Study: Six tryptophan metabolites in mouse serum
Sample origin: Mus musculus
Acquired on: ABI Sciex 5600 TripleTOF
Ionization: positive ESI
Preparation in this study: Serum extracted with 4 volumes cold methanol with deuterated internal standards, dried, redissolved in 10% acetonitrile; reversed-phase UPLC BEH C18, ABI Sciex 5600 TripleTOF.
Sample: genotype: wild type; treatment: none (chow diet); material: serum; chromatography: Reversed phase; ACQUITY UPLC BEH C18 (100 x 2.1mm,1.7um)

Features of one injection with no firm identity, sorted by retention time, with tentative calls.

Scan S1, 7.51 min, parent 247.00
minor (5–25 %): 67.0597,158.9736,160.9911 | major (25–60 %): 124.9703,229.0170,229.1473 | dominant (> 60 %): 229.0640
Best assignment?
Likely inorganic or metal-containing ion. A better scan would help confirm this. Confidence 0.78.

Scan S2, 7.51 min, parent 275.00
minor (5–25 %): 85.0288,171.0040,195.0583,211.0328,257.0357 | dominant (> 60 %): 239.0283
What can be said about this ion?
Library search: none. No formula scored well.

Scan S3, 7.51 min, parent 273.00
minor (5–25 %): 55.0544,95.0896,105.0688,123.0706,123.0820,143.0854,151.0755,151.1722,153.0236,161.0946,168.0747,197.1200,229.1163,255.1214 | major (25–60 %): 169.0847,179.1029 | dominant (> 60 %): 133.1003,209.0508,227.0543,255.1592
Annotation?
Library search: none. No formula scored well. Small ions: 55.0544 C4H7+.

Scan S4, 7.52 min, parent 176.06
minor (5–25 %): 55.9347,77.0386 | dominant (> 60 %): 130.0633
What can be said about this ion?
Likely inorganic or metal-containing ion. A better scan would help confirm this. Confidence 0.78.

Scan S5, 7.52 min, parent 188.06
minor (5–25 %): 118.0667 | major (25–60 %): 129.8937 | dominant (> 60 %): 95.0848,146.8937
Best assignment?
Likely inorganic or metal-containing ion. A better scan would help confirm this. Confidence 0.78.

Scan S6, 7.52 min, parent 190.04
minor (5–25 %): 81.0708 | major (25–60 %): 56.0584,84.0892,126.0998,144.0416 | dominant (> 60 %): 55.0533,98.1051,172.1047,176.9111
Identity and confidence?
Likely inorganic or metal-containing ion. A better scan would help confirm this. Confidence 0.78.

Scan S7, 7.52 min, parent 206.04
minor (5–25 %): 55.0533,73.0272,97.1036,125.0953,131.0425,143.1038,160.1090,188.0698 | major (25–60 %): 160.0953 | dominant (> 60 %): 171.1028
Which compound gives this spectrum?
Likely inorganic or metal-containing ion. A better scan would help confirm this. Confidence 0.78.

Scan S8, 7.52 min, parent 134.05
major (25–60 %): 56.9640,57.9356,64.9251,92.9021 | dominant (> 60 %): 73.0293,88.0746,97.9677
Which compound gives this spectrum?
Likely inorganic or metal-containing ion. A better scan would help confirm this. Confidence 0.78.

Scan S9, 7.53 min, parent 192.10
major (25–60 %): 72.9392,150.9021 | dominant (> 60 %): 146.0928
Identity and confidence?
Likely inorganic or metal-containing ion. A better scan would help confirm this. Confidence 0.78.

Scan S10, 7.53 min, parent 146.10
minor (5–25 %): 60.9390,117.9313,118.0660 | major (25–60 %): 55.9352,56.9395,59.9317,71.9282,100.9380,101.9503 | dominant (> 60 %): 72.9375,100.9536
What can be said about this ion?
Likely inorganic or metal-containing ion. Confidence 0.80.

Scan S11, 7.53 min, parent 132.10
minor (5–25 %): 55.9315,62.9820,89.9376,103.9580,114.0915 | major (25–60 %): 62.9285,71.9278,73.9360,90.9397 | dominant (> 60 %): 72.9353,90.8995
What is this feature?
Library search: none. No formula scored well.

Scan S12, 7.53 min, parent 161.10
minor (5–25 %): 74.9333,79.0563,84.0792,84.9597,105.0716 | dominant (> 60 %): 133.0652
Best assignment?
Likely inorganic or metal-containing ion. A better scan would help confirm this. Confidence 0.78.

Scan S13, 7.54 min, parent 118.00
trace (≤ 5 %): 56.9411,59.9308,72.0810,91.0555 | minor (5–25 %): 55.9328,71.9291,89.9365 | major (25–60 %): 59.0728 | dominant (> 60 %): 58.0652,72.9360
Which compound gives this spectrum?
Likely inorganic or metal-containing ion. Confidence 0.80.

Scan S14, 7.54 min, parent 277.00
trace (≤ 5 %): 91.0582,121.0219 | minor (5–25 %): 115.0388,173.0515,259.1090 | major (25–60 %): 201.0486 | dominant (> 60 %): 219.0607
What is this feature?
Likely inorganic or metal-containing ion. A better scan would help confirm this. Confidence 0.78.

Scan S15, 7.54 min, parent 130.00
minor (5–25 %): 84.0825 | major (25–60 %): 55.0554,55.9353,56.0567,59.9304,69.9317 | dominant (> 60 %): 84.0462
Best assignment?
Likely inorganic or metal-containing ion. A better scan would help confirm this. Confidence 0.78.

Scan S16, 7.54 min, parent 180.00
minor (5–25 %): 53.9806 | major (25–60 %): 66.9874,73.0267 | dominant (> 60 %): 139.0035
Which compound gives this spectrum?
Likely inorganic or metal-containing ion. A better scan would help confirm this. Confidence 0.78.

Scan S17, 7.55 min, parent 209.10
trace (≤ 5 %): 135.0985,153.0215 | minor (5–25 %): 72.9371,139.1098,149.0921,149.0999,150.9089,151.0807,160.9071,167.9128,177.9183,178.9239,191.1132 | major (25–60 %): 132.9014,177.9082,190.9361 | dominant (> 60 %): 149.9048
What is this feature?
Likely inorganic or metal-containing ion. Confidence 0.80.

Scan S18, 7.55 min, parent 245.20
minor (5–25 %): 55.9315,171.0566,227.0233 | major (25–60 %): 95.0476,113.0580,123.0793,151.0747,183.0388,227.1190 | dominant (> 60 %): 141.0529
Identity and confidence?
Likely inorganic or metal-containing ion. A better scan would help confirm this. Confidence 0.78.

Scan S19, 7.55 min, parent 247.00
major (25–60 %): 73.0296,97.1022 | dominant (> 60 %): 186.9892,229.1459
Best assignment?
Likely inorganic or metal-containing ion. A better scan would help confirm this. Confidence 0.78.

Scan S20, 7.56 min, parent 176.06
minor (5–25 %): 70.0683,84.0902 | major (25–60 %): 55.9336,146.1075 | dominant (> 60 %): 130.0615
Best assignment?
Likely inorganic or metal-containing ion. A better scan would help confirm this. Confidence 0.78.

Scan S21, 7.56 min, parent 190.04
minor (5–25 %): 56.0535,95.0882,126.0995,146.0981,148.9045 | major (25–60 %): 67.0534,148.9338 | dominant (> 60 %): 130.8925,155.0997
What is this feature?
Likely inorganic or metal-containing ion. A better scan would help confirm this. Confidence 0.78.

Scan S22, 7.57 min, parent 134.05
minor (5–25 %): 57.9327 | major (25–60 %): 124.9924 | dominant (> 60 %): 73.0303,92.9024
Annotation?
Likely inorganic or metal-containing ion. A better scan would help confirm this. Confidence 0.78.
